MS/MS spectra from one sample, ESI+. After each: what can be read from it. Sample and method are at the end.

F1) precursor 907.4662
67.0551 4 C5H7+
69.0343 3 C4H5O+
73.0291 4 C3H5O2+
79.0549 3 C6H7+
81.0344 2 C5H5O+
81.0707 3 C6H9+
85.0291 7 C4H5O2+
91.0395 4 C3H7O3+
93.0704 3 C7H9+
95.0858 3 C7H11+
97.0288 6 C5H5O2+
135.1168 2 C10H15+
243.0843 3 C9H16NaO6+
249.1100 8 C12H18NaO4+
347.0947 2 C12H20NaO10+
405.1364 5 C15H26NaO11+
467.1886 6 C21H32NaO10+
519.2936 7 C27H44NaO8+
629.2400 3
681.3446 7
745.4103 3
907.4658 100 precursor
Call: Likely formula C45H72O17 ([M+Na]+, ion C45H72NaO17+). CE 27.5.

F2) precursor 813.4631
81.0706 40 C6H9+
85.0291 51 C4H5O2+
93.0705 36 C7H9+
95.0134 36 C5H3O2+
95.0861 72 C7H11+
105.0704 33 C8H9+
107.0860 48 C8H11+
109.1016 51 C8H13+
119.0858 47 C9H11+
121.1014 43 C9H13+
123.1172 23 C9H15+
133.1013 40 C10H13+
135.1169 30 C10H15+
141.0183 80 C6H5O4+
145.1012 26 C11H13+
147.1170 30 C11H15+
149.1326 25 C11H17+
159.1169 30 C12H15+
161.1325 25 C12H17+
421.3463 85 C30H45O+
439.3565 100
457.3665 44
Call: The ion is C42H69O15+. CE 27.5.

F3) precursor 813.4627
81.0705 46 C6H9+
85.0290 49 C4H5O2+
93.0704 35 C7H9+
95.0132 36 C5H3O2+
95.0860 79 C7H11+
105.0703 43 C8H9+
107.0859 50 C8H11+
109.1015 51 C8H13+
119.0857 54 C9H11+
121.1013 35 C9H13+
133.1012 38 C10H13+
141.0182 100 C6H5O4+
145.1012 32 C11H13+
147.1168 37 C11H15+
149.1325 50 C11H17+
159.1168 35 C12H15+
161.1325 33 C12H17+
189.1637 36 C14H21+
207.1743 25 C14H23O+
421.3462 58 C30H45O+
439.3569 78 C30H47O2+
457.3674 41 C30H49O3+
Call: [M+H]+ of C42H68O15; a weak lead is Kudzusaponin SA1, CC1(C)CC2C3=CCC4C5(C)CCC(OC6OC(C(=O)O)C(O)C(O)C6OC6OC(CO)C(O)C(O)C6O)C(C)(CO)C5CCC4(C)C3(C)CCC2(C)C(O)C1O or something close to it. CE 27.5.
Ranked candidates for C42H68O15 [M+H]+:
Kudzusaponin SA1, CC1(C)CC2C3=CCC4C5(C)CCC(OC6OC(C(=O)O)C(O)C(O)C6OC6OC(CO)C(O)C(O)C6O)C(C)(CO)C5CCC4(C)C3(C)CCC2(C)C(O)C1O 0.09
CC1(CO)CCC2(CO)C(O)CC3(C)C(=CCC4C5(C)CCC(OC6OC(C(=O)O)C(O)C(OC7OC(CO)C(O)C(O)C7O)C6O)C(C)(C)C5CCC43C)C2C1 0.05
other 0.86

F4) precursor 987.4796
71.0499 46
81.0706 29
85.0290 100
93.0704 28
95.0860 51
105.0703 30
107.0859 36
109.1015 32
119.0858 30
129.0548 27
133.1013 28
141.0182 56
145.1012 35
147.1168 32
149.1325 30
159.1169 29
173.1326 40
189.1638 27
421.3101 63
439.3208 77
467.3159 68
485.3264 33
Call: Fragments with one fitting formula: 173.1326 C13H17+, 159.1169 C12H15+, 149.1325 C11H17+, 147.1168 C11H15+, 145.1012 C11H13+, 141.0182 C6H5O4+, 133.1013 C10H13+, 129.0548 C6H9O3+, 119.0858 C9H11+, 109.1015 C8H13+, 107.0859 C8H11+, 105.0703 C8H9+, 95.0860 C7H11+, 93.0704 C7H9+, 85.0290 C4H5O2+. CE 27.5.

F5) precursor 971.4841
71.0499 37 C4H7O+
81.0705 22 C6H9+
83.0497 21 C5H7O+
85.0290 93 C4H5O2+
93.0704 21 C7H9+
95.0132 19 C5H3O2+
95.0860 45 C7H11+
105.0702 20 C8H9+
107.0859 26 C8H11+
109.1015 26 C8H13+
119.0857 28 C9H11+
121.1014 22 C9H13+
129.0547 26 C6H9O3+
133.1012 25 C10H13+
141.0182 50 C6H5O4+
147.1167 19 C11H15+
149.1325 23 C11H17+
159.1168 30 C12H15+
161.1325 21 C12H17+
439.3198 21
451.3204 84 C30H43O3+
469.3311 100 C30H45O4+
Call: [M+H]+ of C48H74O20; a weak lead is CC1OC(OC2C(OC3C(OC4CCC5(C)C(CCC6(C)C5CC=C5C7CC(C)(C(=O)O)CC(=O)C7(C)CCC56C)C4(C)CO)OC(C(=O)O)C(O)C3O)OC(CO)C(O)C2O)C(O)C(O)C1O or something close to it. CE 27.5.

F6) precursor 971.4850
71.0499 44 C4H7O+
81.0705 27 C6H9+
85.0290 100 C4H5O2+
93.0704 26 C7H9+
95.0860 48 C7H11+
105.0702 34 C8H9+
107.0859 31 C8H11+
109.1015 29 C8H13+
119.0857 27 C9H11+
121.1013 20 C9H13+
129.0548 26 C6H9O3+
133.1013 25 C10H13+
141.0182 58 C6H5O4+
145.1011 26 C11H13+
147.1168 20 C11H15+
149.1325 24 C11H17+
159.1169 25 C12H15+
189.1637 20 C14H21+
405.3151 45 C29H41O+
423.3255 74 C29H43O2+
451.3206 68 C30H43O3+
469.3312 48 C30H45O4+
Call: [M+H]+ of C48H74O20; a weak lead is CC1OC(OC2C(OC3C(OC4CCC5(C)C(CCC6(C)C5CC=C5C7CC(C)(C(=O)O)CC(=O)C7(C)CCC56C)C4(C)CO)OC(C(=O)O)C(O)C3O)OC(CO)C(O)C2O)C(O)C(O)C1O or something close to it. CE 27.5.

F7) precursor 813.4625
81.0706 41 C6H9+
85.0290 42 C4H5O2+
93.0705 39 C7H9+
95.0133 34 C5H3O2+
95.0861 70 C7H11+
105.0703 42 C8H9+
107.0859 42 C8H11+
109.1016 45 C8H13+
119.0858 45 C9H11+
121.1014 39 C9H13+
133.1013 34 C10H13+
141.0183 99 C6H5O4+
145.1013 31 C11H13+
147.1168 34 C11H15+
149.1325 48 C11H17+
159.1168 38 C12H15+
161.1327 27 C12H17+
189.1637 34 C14H21+
201.1638 24 C15H21+
421.3464 69 C30H45O+
439.3575 100 C30H47O2+
457.3676 50 C30H49O3+
Call: [M+H]+ of C42H68O15; a weak lead is Kudzusaponin SA1, CC1(C)CC2C3=CCC4C5(C)CCC(OC6OC(C(=O)O)C(O)C(O)C6OC6OC(CO)C(O)C(O)C6O)C(C)(CO)C5CCC4(C)C3(C)CCC2(C)C(O)C1O or something close to it. CE 27.5.
Ranked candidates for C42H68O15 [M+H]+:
Kudzusaponin SA1, CC1(C)CC2C3=CCC4C5(C)CCC(OC6OC(C(=O)O)C(O)C(O)C6OC6OC(CO)C(O)C(O)C6O)C(C)(CO)C5CCC4(C)C3(C)CCC2(C)C(O)C1O 0.09
CC1(CO)CCC2(CO)C(O)CC3(C)C(=CCC4C5(C)CCC(OC6OC(C(=O)O)C(O)C(OC7OC(CO)C(O)C(O)C7O)C6O)C(C)(C)C5CCC43C)C2C1 0.05
other 0.86

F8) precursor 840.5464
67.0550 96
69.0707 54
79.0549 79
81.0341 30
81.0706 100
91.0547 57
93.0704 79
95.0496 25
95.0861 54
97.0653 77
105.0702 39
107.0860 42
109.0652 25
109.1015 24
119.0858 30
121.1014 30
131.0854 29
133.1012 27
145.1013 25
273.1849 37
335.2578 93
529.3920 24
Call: Fragments with one fitting formula: 145.1013 C11H13+, 133.1012 C10H13+, 131.0854 C10H11+, 121.1014 C9H13+, 119.0858 C9H11+, 109.1015 C8H13+, 109.0652 C7H9O+, 107.0860 C8H11+, 105.0702 C8H9+, 97.0653 C6H9O+, 95.0861 C7H11+, 95.0496 C6H7O+, 93.0704 C7H9+, 91.0547 C7H7+, 81.0341 C5H5O+. Possible markers: 91.0547 (benzyl or tropylium). CE 27.5.

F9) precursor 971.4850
71.0499 28 C4H7O+
81.0706 19 C6H9+
85.0290 58 C4H5O2+
93.0704 18 C7H9+
95.0860 43 C7H11+
105.0703 22 C8H9+
107.0860 27 C8H11+
109.1015 20 C8H13+
119.0859 22 C9H11+
121.1014 16 C9H13+
129.0547 15 C6H9O3+
133.1014 16 C10H13+
135.1170 14 C10H15+
141.0183 35 C6H5O4+
145.1012 19 C11H13+
147.1169 14 C11H15+
159.1168 18 C12H15+
161.1326 13 C12H17+
433.3101 49 C30H41O2+
451.3208 100 C30H43O3+
469.3315 49 C30H45O4+
609.3439 13 C36H49O8+
Call: [M+H]+ of C48H74O20; a weak lead is CC1OC(OC2C(OC3C(OC4CCC5(C)C(CCC6(C)C5CC=C5C7CC(C)(C(=O)O)CC(=O)C7(C)CCC56C)C4(C)CO)OC(C(=O)O)C(O)C3O)OC(CO)C(O)C2O)C(O)C(O)C1O or something close to it. CE 27.5.

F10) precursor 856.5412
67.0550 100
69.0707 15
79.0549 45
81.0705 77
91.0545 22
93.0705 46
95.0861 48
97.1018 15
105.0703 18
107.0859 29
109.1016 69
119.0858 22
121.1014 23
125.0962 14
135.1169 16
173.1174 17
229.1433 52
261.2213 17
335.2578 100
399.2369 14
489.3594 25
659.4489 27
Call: Fragments with one fitting formula: 173.1174 C9H17O3+, 135.1169 C10H15+, 125.0962 C8H13O+, 121.1014 C9H13+, 119.0858 C9H11+, 109.1016 C8H13+, 107.0859 C8H11+, 105.0703 C8H9+, 97.1018 C7H13+, 95.0861 C7H11+, 93.0705 C7H9+, 91.0545 C7H7+, 81.0705 C6H9+. Possible markers: 91.0545 (benzyl or tropylium). CE 27.5.

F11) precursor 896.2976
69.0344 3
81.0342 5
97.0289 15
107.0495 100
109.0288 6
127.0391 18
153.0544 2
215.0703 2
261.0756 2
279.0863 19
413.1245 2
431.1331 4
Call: Fragments with one fitting formula: 127.0391 C6H7O3+, 109.0288 C6H5O2+, 107.0495 C7H7O+, 97.0289 C5H5O2+. CE 27.5.

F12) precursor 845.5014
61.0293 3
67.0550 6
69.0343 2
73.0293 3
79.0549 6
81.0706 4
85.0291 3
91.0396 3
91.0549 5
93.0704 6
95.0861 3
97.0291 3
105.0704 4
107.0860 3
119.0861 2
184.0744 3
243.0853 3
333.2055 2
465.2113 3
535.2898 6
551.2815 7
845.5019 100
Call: Fragments with one fitting formula: 119.0861 C9H11+, 107.0860 C8H11+, 105.0704 C8H9+, 97.0291 C5H5O2+, 95.0861 C7H11+, 93.0704 C7H9+, 91.0549 C7H7+, 91.0396 C3H7O3+. Possible markers: 91.0549 (benzyl or tropylium). CE 27.5.

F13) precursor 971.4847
81.0705 26 C6H9+
85.0290 79 C4H5O2+
93.0704 26 C7H9+
95.0132 24 C5H3O2+
95.0860 56 C7H11+
105.0702 27 C8H9+
107.0859 35 C8H11+
109.1015 40 C8H13+
119.0858 28 C9H11+
121.1013 26 C9H13+
133.1012 23 C10H13+
141.0182 69 C6H5O4+
145.1012 27 C11H13+
147.1168 24 C11H15+
159.1169 28 C12H15+
163.0601 30 C6H11O5+
201.1639 25 C15H21+
259.1692 24 C17H23O2+
423.3258 26 C29H43O2+
435.3259 100 C30H43O2+
451.3212 22 C30H43O3+
453.3364 83 C30H45O3+
Call: Likely formula C48H74O20 ([M+H]+, ion C48H75O20+). CE 27.5.

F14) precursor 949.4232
84.0814 3
91.0548 11 C7H7+
112.1124 8 C7H14N+
119.0494 23 C8H7O+
129.1388 5 C7H17N2+
147.0441 100 C9H7O2+
203.1178 7 C12H15N2O+
204.1019 50 C12H14NO2+
275.1752 18 C16H23N2O2+
478.2702 4
623.3225 13
641.3332 22
785.3752 4
787.3696 3
803.3857 29 C43H55N4O11+
949.4232 3 precursor
Call: Likely formula C52H60N4O13 ([M+H]+, ion C52H61N4O13+). CE 27.5.

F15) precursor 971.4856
71.0499 33 C4H7O+
81.0706 20 C6H9+
85.0290 71 C4H5O2+
93.0704 21 C7H9+
95.0133 18 C5H3O2+
95.0860 44 C7H11+
105.0703 21 C8H9+
107.0859 25 C8H11+
109.1015 27 C8H13+
119.0857 21 C9H11+
121.1014 18 C9H13+
129.0548 18 C6H9O3+
133.1013 18 C10H13+
141.0182 48 C6H5O4+
145.1011 21 C11H13+
149.1325 22 C11H17+
159.1169 20 C12H15+
189.1637 18 C14H21+
201.1637 16 C15H21+
275.1638 22 C17H23O3+
451.3206 97 C30H43O3+
469.3313 100 C30H45O4+
Call: [M+H]+ of C48H74O20; a weak lead is CC1OC(OC2C(OC3C(OC4CCC5(C)C(CCC6(C)C5CC=C5C7CC(C)(C(=O)O)CC(=O)C7(C)CCC56C)C4(C)CO)OC(C(=O)O)C(O)C3O)OC(CO)C(O)C2O)C(O)C(O)C1O or something close to it. CE 27.5.

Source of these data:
Species named by the depositors: Taraxacum mongolicum
Mass spectrometer: Q Exactive
Study: Reference metabolome of Taraxacum mongolicum, several tissues, redundant spectra removed
